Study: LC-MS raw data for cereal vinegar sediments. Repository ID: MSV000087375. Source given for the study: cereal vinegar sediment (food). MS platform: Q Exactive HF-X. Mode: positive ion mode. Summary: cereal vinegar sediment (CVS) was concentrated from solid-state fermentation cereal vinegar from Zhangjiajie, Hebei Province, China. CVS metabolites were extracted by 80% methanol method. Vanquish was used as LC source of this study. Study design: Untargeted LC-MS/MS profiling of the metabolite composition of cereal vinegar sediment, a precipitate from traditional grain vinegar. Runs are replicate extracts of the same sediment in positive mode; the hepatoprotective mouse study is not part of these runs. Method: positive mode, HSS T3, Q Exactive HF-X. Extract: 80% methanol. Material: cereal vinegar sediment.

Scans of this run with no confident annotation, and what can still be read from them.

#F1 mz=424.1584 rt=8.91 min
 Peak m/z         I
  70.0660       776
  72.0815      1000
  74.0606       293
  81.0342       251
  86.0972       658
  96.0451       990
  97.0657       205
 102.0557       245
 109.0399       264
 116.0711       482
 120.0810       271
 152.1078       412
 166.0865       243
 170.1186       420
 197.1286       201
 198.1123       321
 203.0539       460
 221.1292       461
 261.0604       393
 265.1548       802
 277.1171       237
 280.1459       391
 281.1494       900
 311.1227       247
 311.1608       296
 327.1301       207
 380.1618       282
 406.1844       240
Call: Fragments with one fitting formula: 170.1186 C9H16NO2+, 152.1078 C9H14NO+, 120.0810 C8H10N+, 116.0711 C5H10NO2+, 109.0399 C5H5N2O+, 102.0557 C4H8NO2+, 97.0657 C6H9O+, 96.0451 C5H6NO+, 86.0972 C5H12N+, 81.0342 C5H5O+, 74.0606 C3H8NO+, 72.0815 C4H10N+, 70.0660 C4H8N+.

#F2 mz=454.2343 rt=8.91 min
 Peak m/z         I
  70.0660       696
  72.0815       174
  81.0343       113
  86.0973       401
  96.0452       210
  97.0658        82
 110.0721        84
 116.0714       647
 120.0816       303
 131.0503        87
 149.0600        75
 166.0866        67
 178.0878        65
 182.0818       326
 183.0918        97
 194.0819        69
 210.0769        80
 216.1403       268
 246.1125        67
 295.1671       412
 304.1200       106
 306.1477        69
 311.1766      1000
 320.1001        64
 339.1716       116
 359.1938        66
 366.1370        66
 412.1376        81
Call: Fragments with one fitting formula: 120.0816 C8H10N+, 116.0714 C5H10NO2+, 110.0721 C5H8N3+, 97.0658 C6H9O+, 96.0452 C5H6NO+, 86.0973 C5H12N+, 81.0343 C5H5O+, 72.0815 C4H10N+, 70.0660 C4H8N+. Tentative formulas, best first: C25H32N3O5+ 0.14.

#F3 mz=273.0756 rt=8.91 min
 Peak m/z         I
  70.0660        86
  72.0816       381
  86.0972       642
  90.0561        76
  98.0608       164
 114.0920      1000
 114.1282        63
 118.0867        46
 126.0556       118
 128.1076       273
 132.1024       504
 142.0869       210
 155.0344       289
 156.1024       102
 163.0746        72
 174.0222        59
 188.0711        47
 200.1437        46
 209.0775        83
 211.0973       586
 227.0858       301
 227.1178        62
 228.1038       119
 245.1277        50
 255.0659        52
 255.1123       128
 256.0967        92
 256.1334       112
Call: Fragments with one fitting formula: 156.1024 C8H14NO2+, 142.0869 C7H12NO2+, 132.1024 C6H14NO2+, 128.1076 C7H14NO+, 126.0556 C6H8NO2+, 114.0920 C6H12NO+, 98.0608 C5H8NO+, 86.0972 C5H12N+, 72.0816 C4H10N+, 70.0660 C4H8N+.

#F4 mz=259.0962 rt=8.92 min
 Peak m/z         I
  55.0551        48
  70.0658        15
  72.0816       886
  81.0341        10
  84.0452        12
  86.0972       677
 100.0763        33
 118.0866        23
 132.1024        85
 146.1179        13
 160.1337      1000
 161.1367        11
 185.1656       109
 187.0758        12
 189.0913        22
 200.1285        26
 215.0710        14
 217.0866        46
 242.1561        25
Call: Fragments with one fitting formula: 132.1024 C6H14NO2+, 86.0972 C5H12N+, 72.0816 C4H10N+.

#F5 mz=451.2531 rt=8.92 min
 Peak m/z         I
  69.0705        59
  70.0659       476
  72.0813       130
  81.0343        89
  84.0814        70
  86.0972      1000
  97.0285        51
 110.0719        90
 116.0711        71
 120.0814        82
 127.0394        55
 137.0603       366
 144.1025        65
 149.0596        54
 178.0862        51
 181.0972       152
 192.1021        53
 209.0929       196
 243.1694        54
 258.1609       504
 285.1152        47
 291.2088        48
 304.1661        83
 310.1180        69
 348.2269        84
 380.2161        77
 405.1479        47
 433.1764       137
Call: Fragments with one fitting formula: 144.1025 C7H14NO2+, 127.0394 C6H7O3+, 120.0814 C8H10N+, 116.0711 C5H10NO2+, 110.0719 C5H8N3+, 86.0972 C5H12N+, 84.0814 C5H10N+, 81.0343 C5H5O+, 72.0813 C4H10N+, 70.0659 C4H8N+, 69.0705 C5H9+.

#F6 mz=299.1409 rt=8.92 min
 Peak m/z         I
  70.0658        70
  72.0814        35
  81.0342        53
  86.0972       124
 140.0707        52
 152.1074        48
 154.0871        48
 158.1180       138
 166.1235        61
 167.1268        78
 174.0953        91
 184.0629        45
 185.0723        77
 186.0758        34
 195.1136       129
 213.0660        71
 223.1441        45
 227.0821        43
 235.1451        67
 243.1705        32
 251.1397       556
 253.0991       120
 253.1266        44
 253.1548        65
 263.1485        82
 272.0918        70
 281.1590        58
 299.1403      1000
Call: Precursor loses C2H6O to 253.0991, CH4S to 251.1397. Fragments with one fitting formula: 166.1235 C10H16NO+, 154.0871 C8H12NO2+, 152.1074 C9H14NO+, 86.0972 C5H12N+, 81.0342 C5H5O+, 72.0814 C4H10N+, 70.0658 C4H8N+.

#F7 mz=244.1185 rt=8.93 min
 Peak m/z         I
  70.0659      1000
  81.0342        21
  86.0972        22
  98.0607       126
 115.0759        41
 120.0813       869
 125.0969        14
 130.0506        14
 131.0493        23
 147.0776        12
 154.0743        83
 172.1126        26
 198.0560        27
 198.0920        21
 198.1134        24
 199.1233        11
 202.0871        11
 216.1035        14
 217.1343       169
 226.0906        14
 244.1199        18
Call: Likely formula C11H17NO5 ([M+H]+, ion C11H18NO5+). Class: Carboxylic acids and derivatives.
Assigned peaks: 70.0659 C4H8N+; 98.0607 C5H8NO+; 115.0759 C6H11O2+; 120.0813 C8H10N+; 244.1199 C11H18NO5+ (precursor)

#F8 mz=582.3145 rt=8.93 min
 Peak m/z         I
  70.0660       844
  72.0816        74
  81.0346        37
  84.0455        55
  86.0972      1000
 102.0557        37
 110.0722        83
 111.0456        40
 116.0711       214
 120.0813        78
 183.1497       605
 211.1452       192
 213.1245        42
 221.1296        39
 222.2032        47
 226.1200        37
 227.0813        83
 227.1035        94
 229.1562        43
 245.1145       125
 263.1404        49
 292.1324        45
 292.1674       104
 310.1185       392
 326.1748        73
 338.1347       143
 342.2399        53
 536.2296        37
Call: Likely formula C27H43N5O9 ([M+H]+, ion C27H44N5O9+).
Assigned peaks: 70.0660 C4H8N+; 72.0816 C4H10N+; 84.0455 C4H6NO+; 86.0972 C5H12N+; 110.0722 C5H8N3+; 116.0711 C5H10NO2+; 120.0813 C8H10N+; 183.1497 C10H19N2O+; 211.1452 C11H19N2O2+; 213.1245 C10H17N2O3+; 227.1035 C10H15N2O4+; 229.1562 C11H21N2O3+; 245.1145 C10H17N2O5+; 263.1404 C14H19N2O3+; 292.1674 C15H22N3O3+; 310.1185 C14H18N2O6+•; 342.2399 C17H32N3O4+

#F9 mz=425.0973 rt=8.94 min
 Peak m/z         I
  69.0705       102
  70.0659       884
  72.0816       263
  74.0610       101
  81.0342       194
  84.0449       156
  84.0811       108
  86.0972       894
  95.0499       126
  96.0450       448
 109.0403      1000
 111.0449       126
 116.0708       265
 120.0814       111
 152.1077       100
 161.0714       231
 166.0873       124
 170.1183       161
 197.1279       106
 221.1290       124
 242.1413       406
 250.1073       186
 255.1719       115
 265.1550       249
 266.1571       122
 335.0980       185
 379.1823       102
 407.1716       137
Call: Fragments with one fitting formula: 170.1183 C9H16NO2+, 166.0873 C9H12NO2+, 152.1077 C9H14NO+, 120.0814 C8H10N+, 116.0708 C5H10NO2+, 111.0449 C6H7O2+, 109.0403 C5H5N2O+, 96.0450 C5H6NO+, 95.0499 C6H7O+, 86.0972 C5H12N+, 84.0811 C5H10N+, 84.0449 C4H6NO+, 81.0342 C5H5O+, 74.0610 C3H8NO+, 72.0816 C4H10N+, 70.0659 C4H8N+, 69.0705 C5H9+. Tentative formulas, best first: C13H21N4O10S+ 0.32.

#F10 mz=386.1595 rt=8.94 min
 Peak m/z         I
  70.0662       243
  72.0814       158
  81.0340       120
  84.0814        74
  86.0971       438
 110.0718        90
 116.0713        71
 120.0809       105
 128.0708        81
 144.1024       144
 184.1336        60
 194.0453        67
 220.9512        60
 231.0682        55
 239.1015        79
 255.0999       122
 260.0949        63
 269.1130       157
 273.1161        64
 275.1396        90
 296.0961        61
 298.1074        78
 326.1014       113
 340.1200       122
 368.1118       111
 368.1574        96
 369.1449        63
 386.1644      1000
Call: Precursor loses C2H6O to 340.1200. Fragments with one fitting formula: 144.1024 C7H14NO2+, 120.0809 C8H10N+, 116.0713 C5H10NO2+, 110.0718 C5H8N3+, 86.0971 C5H12N+, 84.0814 C5H10N+, 81.0340 C5H5O+, 72.0814 C4H10N+.

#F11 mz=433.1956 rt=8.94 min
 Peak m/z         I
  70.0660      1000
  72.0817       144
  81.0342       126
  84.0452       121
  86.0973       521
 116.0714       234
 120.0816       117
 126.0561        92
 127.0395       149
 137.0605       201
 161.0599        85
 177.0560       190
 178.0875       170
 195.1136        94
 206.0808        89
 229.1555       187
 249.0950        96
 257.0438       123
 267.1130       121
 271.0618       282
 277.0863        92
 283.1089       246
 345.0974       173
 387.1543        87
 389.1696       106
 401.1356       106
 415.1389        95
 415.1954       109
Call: Fragments with one fitting formula: 137.0605 C8H9O2+, 127.0395 C6H7O3+, 126.0561 C6H8NO2+, 120.0816 C8H10N+, 116.0714 C5H10NO2+, 86.0973 C5H12N+, 84.0452 C4H6NO+, 81.0342 C5H5O+, 72.0817 C4H10N+, 70.0660 C4H8N+.

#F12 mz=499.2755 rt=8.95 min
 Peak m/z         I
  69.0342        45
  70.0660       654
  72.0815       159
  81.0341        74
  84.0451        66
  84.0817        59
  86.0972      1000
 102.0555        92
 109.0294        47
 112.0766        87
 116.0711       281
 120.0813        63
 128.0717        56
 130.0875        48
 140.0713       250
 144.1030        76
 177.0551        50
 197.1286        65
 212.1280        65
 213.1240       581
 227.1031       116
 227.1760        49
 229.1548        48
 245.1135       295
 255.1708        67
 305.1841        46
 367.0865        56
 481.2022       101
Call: Fragments with one fitting formula: 144.1030 C7H14NO2+, 140.0713 C7H10NO2+, 128.0717 C6H10NO2+, 120.0813 C8H10N+, 116.0711 C5H10NO2+, 112.0766 C6H10NO+, 102.0555 C4H8NO2+, 86.0972 C5H12N+, 84.0817 C5H10N+, 84.0451 C4H6NO+, 81.0341 C5H5O+, 72.0815 C4H10N+, 70.0660 C4H8N+. Tentative formulas, best first: C23H39N4O8+ 0.12.

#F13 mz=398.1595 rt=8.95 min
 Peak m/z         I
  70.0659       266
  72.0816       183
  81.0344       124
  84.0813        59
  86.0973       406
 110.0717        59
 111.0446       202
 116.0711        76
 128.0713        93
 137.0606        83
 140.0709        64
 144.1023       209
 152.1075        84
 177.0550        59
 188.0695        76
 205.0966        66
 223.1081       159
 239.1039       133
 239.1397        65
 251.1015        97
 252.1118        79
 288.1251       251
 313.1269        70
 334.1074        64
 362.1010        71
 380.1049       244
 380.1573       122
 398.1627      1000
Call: Fragments with one fitting formula: 152.1075 C9H14NO+, 144.1023 C7H14NO2+, 137.0606 C8H9O2+, 128.0713 C6H10NO2+, 116.0711 C5H10NO2+, 111.0446 C6H7O2+, 110.0717 C5H8N3+, 86.0973 C5H12N+, 84.0813 C5H10N+, 81.0344 C5H5O+, 72.0816 C4H10N+, 70.0659 C4H8N+.

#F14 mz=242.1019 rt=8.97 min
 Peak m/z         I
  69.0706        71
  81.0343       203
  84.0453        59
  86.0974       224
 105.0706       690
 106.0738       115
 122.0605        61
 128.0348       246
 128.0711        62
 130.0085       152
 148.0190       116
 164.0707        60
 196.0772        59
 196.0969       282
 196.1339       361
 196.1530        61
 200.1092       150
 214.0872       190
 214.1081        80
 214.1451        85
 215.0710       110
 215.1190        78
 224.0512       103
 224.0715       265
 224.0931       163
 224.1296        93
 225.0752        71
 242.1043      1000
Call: Likely formula C11H15NO5 ([M+H]+, ion C11H16NO5+).
Assigned peaks: 69.0706 C5H9+; 81.0343 C5H5O+; 84.0453 C4H6NO+; 86.0974 C5H12N+; 105.0706 C8H9+; 122.0605 C7H8NO+; 128.0348 C5H6NO3+; 128.0711 C6H10NO2+; 164.0707 C9H10NO2+; 196.0969 C10H14NO3+; 214.1081 C10H16NO4+; 224.0931 C11H14NO4+; 242.1043 C11H16NO5+ (precursor)

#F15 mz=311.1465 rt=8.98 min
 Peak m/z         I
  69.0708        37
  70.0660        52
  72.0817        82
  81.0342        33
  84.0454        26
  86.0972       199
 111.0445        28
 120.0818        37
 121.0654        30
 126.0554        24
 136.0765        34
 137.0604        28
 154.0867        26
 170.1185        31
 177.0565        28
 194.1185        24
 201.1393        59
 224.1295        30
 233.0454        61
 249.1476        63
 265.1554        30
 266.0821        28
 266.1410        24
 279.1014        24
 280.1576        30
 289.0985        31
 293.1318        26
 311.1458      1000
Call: Tentative composition C12H19N6O4+. This spectrum alone may not be enough to confirm it.
Structure candidates for C6H9N3O2 [2M+H]+, most likely first: histidine, NC(Cc1c[nH]cn1)C(=O)O 30%; other 70%
Assigned peaks: 69.0708 C5H9+; 70.0660 C4H8N+; 72.0817 C4H10N+; 81.0342 C5H5O+; 84.0454 C4H6NO+; 86.0972 C5H12N+; 111.0445 C6H7O2+; 120.0818 C8H10N+; 121.0654 C8H9O+; 126.0554 C6H8NO2+; 136.0765 C8H10NO+; 137.0604 C8H9O2+; 154.0867 C8H12NO2+; 170.1185 C9H16NO2+; 249.1476 C11H17N6O+; 311.1458 C12H19N6O4+ (precursor)
